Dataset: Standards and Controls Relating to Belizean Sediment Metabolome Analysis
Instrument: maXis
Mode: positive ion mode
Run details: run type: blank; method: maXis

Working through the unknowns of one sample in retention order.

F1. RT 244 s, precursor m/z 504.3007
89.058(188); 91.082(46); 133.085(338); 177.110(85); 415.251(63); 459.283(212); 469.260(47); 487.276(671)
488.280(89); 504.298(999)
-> Small ions: 133.085 C6H13O3+, 89.058 C4H9O2+. Commonly read as 133.085 (polyethylene glycol unit), 89.058 (polyethylene glycol unit), though other structures fit.

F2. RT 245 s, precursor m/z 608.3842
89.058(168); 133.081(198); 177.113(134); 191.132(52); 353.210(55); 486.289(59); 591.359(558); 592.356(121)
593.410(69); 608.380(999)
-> Best ion formula, uncertain: C26H58NO14+.

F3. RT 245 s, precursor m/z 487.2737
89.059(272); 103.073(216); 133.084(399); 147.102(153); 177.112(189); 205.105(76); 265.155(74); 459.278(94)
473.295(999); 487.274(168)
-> Best ion formula, uncertain: C21H43O12+. Some main peaks are unassigned, so the spectrum may be mixed.
